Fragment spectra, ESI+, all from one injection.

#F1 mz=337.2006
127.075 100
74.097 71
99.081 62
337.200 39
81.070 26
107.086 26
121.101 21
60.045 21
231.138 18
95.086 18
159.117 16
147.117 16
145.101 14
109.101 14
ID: C19H29O5+; most likely C19H28O5 as [M+H]+. No structure assigned. A better scan would help confirm this. RT 347 s.
Peak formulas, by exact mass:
m/z 81.070 C6H9+
m/z 95.086 C7H11+
m/z 99.081 C6H11O+
m/z 107.086 C8H11+
m/z 109.101 C8H13+
m/z 127.075 C7H11O2+
m/z 231.138 C15H19O2+
m/z 337.200 C19H29O5+ (precursor)

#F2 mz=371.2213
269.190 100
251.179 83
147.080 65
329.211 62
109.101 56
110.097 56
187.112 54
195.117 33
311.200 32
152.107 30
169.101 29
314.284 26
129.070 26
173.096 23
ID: C23H31O4+; most likely C23H30O4 as [M+H]+. No structure assigned. Class: Prenol lipids. RT 352 s.
Peak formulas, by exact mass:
m/z 109.101 C8H13+
m/z 129.070 C10H9+
m/z 147.080 C10H11O+
m/z 169.101 C13H13+
m/z 173.096 C12H13O+
m/z 187.112 C13H15O+
m/z 195.117 C15H15+
m/z 251.179 C19H23+
m/z 269.190 C19H25O+
m/z 311.200 C21H27O2+
m/z 329.211 C21H29O3+

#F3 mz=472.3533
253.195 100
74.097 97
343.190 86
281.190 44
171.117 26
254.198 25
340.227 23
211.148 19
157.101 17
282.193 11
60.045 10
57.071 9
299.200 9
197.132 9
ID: Unassigned. RT 354 s.

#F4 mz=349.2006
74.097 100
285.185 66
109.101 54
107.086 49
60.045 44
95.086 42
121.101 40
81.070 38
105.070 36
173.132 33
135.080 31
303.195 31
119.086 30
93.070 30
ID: C20H29O5+; most likely C20H28O5 as [M+H]+. No structure assigned. RT 351 s.
Peak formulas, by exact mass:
m/z 81.070 C6H9+
m/z 93.070 C7H9+
m/z 95.086 C7H11+
m/z 105.070 C8H9+
m/z 107.086 C8H11+
m/z 109.101 C8H13+
m/z 119.086 C9H11+
m/z 135.080 C9H11O+
m/z 285.185 C19H25O2+
m/z 303.195 C19H27O3+

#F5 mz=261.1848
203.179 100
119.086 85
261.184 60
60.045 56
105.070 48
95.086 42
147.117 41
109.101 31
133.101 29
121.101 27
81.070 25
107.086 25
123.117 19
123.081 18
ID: By mass alone: 123.081 C8H11O+, 119.086 C9H11+, 109.101 C8H13+, 107.086 C8H11+, 105.070 C8H9+, 95.086 C7H11+, 81.070 C6H9+. RT 358 s.

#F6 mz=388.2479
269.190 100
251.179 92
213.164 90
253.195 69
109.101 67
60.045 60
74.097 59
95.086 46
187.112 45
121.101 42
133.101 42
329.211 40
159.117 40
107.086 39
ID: Best ion formula, uncertain: C23H34NO4+. RT 350 s.
Peak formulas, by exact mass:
m/z 60.045 C2H6NO+
m/z 74.097 C4H12N+
m/z 95.086 C7H11+
m/z 107.086 C8H11+
m/z 109.101 C8H13+
m/z 187.112 C13H15O+
m/z 213.164 C16H21+
m/z 251.179 C19H23+
m/z 253.195 C19H25+
m/z 269.190 C19H25O+
m/z 329.211 C21H29O3+

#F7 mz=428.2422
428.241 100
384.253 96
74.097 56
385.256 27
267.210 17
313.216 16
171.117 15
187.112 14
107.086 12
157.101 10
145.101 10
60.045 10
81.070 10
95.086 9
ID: Tentative formulas, best first: C25H34NO5+ (score 0.49, explains 80%). Precursor loses CO2 to 384.253. By mass alone: 107.086 C8H11+, 95.086 C7H11+, 81.070 C6H9+, 74.097 C4H12N+. RT 348 s.

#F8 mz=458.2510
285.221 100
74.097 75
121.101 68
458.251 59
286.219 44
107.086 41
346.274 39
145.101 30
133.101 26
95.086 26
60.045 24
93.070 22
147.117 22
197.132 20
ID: Best ion formula, uncertain: C24H37NNaO6+. This ion alone may not settle the call. RT 351 s.
Peak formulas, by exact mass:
m/z 60.045 C2H6NO+
m/z 74.097 C4H12N+
m/z 93.070 C7H9+
m/z 95.086 C7H11+
m/z 107.086 C8H11+
m/z 197.132 C15H17+
m/z 285.221 C20H29O+
m/z 346.274 C22H36NO2+
m/z 458.251 C24H37NNaO6+ (precursor)

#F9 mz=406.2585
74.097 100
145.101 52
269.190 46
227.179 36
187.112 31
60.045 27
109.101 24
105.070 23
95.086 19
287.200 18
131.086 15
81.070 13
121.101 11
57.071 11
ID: Best ion formula, uncertain: C23H36NO5+. RT 347 s.
Peak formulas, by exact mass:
m/z 57.071 C4H9+
m/z 60.045 C2H6NO+
m/z 74.097 C4H12N+
m/z 81.070 C6H9+
m/z 95.086 C7H11+
m/z 105.070 C8H9+
m/z 109.101 C8H13+
m/z 187.112 C13H15O+
m/z 227.179 C17H23+
m/z 269.190 C19H25O+
m/z 287.200 C19H27O2+

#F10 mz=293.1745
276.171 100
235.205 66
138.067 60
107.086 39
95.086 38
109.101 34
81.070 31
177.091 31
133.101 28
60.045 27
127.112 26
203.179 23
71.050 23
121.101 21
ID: C17H25O4+; most likely C17H24O4 as [M+H]+. No structure assigned. RT 349 s.
Peak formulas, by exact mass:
m/z 71.050 C4H7O+
m/z 81.070 C6H9+
m/z 95.086 C7H11+
m/z 107.086 C8H11+
m/z 109.101 C8H13+
m/z 127.112 C8H15O+
m/z 138.067 C8H10O2+•
m/z 177.091 C11H13O2+
m/z 203.179 C15H23+
m/z 276.171 C17H24O3+•

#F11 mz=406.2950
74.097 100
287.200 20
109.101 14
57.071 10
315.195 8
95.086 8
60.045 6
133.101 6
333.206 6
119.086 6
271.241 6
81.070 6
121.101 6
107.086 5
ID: Best ion formula, uncertain: C24H40NO4+. This ion alone may not settle the call. RT 361 s.
Peak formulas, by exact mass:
m/z 57.071 C4H9+
m/z 60.045 C2H6NO+
m/z 74.097 C4H12N+
m/z 81.070 C6H9+
m/z 95.086 C7H11+
m/z 107.086 C8H11+
m/z 109.101 C8H13+
m/z 119.086 C9H11+
m/z 287.200 C19H27O2+
m/z 333.206 C20H29O4+

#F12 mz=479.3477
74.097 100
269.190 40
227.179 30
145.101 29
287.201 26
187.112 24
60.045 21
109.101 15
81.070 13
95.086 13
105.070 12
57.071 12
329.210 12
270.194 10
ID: By mass alone: 109.101 C8H13+, 105.070 C8H9+, 95.086 C7H11+, 81.070 C6H9+. RT 348 s.

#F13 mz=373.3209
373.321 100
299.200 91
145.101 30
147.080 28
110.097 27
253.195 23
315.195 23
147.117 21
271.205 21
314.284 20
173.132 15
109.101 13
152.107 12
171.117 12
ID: C24H41N2O+; most likely C24H40N2O as [M+H]+. No structure assigned. A better scan would help confirm this. RT 339 s.
Peak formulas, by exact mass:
m/z 109.101 C8H13+
m/z 110.097 C7H12N+
m/z 147.080 C10H11O+
m/z 152.107 C9H14NO+
m/z 271.205 C19H27O+
m/z 314.284 C22H36N+
m/z 373.321 C24H41N2O+ (precursor)

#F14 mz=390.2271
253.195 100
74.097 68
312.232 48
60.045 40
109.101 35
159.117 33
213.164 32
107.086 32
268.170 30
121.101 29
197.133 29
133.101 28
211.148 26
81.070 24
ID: Best ion formula, uncertain: C22H32NO5+. RT 350 s.
Peak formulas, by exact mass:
m/z 60.045 C2H6NO+
m/z 74.097 C4H12N+
m/z 81.070 C6H9+
m/z 107.086 C8H11+
m/z 109.101 C8H13+
m/z 197.133 C15H17+
m/z 211.148 C16H19+
m/z 213.164 C16H21+
m/z 253.195 C19H25+
m/z 268.170 C18H22NO+
m/z 312.232 C21H30NO+

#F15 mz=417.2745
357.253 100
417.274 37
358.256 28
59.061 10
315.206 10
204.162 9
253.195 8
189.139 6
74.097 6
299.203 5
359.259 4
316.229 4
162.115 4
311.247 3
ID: Best ion formula, uncertain: C24H37N2O4+. This ion alone may not settle the call. RT 359 s.
Peak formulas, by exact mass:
m/z 59.061 C2H7N2+
m/z 74.097 C4H12N+
m/z 189.139 C12H17N2+
m/z 253.195 C19H25+
m/z 315.206 C19H27N2O2+
m/z 357.253 C22H33N2O2+
m/z 417.274 C24H37N2O4+ (precursor)

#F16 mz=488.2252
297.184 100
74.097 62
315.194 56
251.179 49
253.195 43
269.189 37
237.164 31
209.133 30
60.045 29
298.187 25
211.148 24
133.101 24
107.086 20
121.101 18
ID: By mass alone: 107.086 C8H11+, 74.097 C4H12N+. RT 350 s.

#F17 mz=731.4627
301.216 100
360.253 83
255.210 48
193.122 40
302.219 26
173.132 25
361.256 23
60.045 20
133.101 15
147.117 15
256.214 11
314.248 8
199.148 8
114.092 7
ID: By mass alone: 114.092 C6H12NO+. RT 343 s.

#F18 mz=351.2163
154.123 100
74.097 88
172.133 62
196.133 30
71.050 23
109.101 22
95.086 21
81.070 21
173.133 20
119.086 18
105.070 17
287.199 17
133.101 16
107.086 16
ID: C20H31O5+; most likely C20H30O5 as [M+H]+. No structure assigned. RT 358 s.
Peak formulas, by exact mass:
m/z 71.050 C4H7O+
m/z 81.070 C6H9+
m/z 95.086 C7H11+
m/z 105.070 C8H9+
m/z 107.086 C8H11+
m/z 109.101 C8H13+
m/z 119.086 C9H11+

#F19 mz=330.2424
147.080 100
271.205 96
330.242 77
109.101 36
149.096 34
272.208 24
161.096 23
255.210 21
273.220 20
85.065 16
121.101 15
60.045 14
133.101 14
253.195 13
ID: Best ion formula, uncertain: C21H32NO2+. RT 351 s.
Peak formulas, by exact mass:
m/z 60.045 C2H6NO+
m/z 85.065 C5H9O+
m/z 109.101 C8H13+
m/z 147.080 C10H11O+
m/z 149.096 C10H13O+
m/z 161.096 C11H13O+
m/z 253.195 C19H25+
m/z 255.210 C19H27+
m/z 271.205 C19H27O+
m/z 330.242 C21H32NO2+ (precursor)

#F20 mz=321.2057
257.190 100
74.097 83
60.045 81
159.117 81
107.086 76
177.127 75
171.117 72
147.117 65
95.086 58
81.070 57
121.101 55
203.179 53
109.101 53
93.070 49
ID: C19H29O4+; most likely C19H28O4 as [M+H]+. No structure assigned. RT 345 s.
Structure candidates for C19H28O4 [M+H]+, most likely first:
CC1(C(=O)O)CCCC2(C)C3CCC4(O)CC3(CCC12)CC4=O 0.09
3-HYDROXY-4-(SUCCIN-2-YL)-CARYOLANE delta-LACTONE, CC12CCC3C(CC3(C)C)C3(C1)OC(=O)CC(C(=O)O)C3CC2 0.03
CC1(C(=O)O)CCCC2(C)C3CCC4CC3(CCC12)CC(=O)O4 0.03
not listed 0.85
Peak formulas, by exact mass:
m/z 81.070 C6H9+
m/z 93.070 C7H9+
m/z 95.086 C7H11+
m/z 107.086 C8H11+
m/z 109.101 C8H13+
m/z 177.127 C12H17O+
m/z 203.179 C15H23+
m/z 257.190 C18H25O+

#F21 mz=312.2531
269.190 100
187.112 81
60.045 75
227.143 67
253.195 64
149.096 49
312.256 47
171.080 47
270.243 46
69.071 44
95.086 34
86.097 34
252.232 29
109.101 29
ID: Best ion formula, uncertain: C18H34NO3+. A better scan would help confirm this. RT 353 s.
Peak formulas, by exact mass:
m/z 60.045 C2H6NO+
m/z 69.071 C5H9+
m/z 86.097 C5H12N+
m/z 95.086 C7H11+
m/z 109.101 C8H13+
m/z 149.096 C10H13O+
m/z 252.232 C16H30NO+
m/z 270.243 C16H32NO2+
m/z 312.256 C18H34NO3+ (precursor)

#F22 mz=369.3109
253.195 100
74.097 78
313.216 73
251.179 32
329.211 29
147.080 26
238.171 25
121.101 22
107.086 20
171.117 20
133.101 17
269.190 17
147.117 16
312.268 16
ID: Best ion formula, uncertain: C21H41N2O3+. This ion alone may not settle the call. Much of the strong signal is not assigned to this ion. RT 360 s.

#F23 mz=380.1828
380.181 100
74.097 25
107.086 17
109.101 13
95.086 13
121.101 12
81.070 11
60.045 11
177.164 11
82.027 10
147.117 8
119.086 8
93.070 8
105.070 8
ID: By mass alone: 119.086 C9H11+, 109.101 C8H13+, 107.086 C8H11+, 105.070 C8H9+, 95.086 C7H11+, 93.070 C7H9+, 74.097 C4H12N+. RT 341 s.

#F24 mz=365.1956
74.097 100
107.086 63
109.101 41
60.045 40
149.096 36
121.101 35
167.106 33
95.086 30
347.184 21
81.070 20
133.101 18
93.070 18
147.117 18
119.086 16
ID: C20H29O6+; most likely C20H28O6 as [M+H]+. No structure assigned. RT 353 s.
Peak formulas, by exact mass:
m/z 81.070 C6H9+
m/z 93.070 C7H9+
m/z 95.086 C7H11+
m/z 107.086 C8H11+
m/z 109.101 C8H13+
m/z 119.086 C9H11+
m/z 149.096 C10H13O+
m/z 167.106 C10H15O2+

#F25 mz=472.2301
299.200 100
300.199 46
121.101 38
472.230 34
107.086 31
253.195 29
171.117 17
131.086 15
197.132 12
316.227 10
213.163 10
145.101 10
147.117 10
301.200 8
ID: By mass alone: 107.086 C8H11+. RT 342 s.

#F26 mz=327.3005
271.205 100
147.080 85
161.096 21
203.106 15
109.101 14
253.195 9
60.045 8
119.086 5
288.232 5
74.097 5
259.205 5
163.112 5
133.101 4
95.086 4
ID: Best ion formula, uncertain: C19H39N2O2+. The call may need more than this one scan. RT 359 s.
Peak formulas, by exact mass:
m/z 60.045 C2H6NO+
m/z 74.097 C4H12N+
m/z 95.086 C7H11+
m/z 109.101 C8H13+
m/z 119.086 C9H11+
m/z 147.080 C10H11O+
m/z 161.096 C11H13O+
m/z 163.112 C11H15O+

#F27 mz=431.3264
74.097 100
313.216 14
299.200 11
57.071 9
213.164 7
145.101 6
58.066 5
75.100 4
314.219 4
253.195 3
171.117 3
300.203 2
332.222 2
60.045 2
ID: Best ion formula, uncertain: C26H43N2O3+. RT 345 s.
Peak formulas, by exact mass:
m/z 57.071 C4H9+
m/z 58.066 C3H8N+
m/z 74.097 C4H12N+
m/z 213.164 C16H21+
m/z 299.200 C20H27O2+
m/z 313.216 C21H29O2+

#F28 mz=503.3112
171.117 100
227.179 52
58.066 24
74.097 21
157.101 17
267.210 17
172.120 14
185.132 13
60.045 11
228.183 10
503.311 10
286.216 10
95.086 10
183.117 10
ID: Tentative formulas, best first: C28H43N2O6+ (score 0.50, explains 75%). By mass alone: 95.086 C7H11+, 74.097 C4H12N+. RT 347 s.

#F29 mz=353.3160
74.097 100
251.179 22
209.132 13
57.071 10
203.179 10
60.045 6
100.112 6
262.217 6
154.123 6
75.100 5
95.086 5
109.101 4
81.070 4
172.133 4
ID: Best ion formula, uncertain: C21H41N2O2+. RT 343 s.
Peak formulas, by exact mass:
m/z 57.071 C4H9+
m/z 60.045 C2H6NO+
m/z 74.097 C4H12N+
m/z 81.070 C6H9+
m/z 95.086 C7H11+
m/z 100.112 C6H14N+
m/z 109.101 C8H13+
m/z 154.123 C9H16NO+

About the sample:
Source given for the study: environmental samples
Acquired on: Q Exactive HF
Preparation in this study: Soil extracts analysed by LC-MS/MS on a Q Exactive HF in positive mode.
Setting: forest
Method: positive mode LC-MS/MS, Q Exactive HF
Material: forest soil
Data set: Tuebingen Forest Soil Meta-Metabolome
Repository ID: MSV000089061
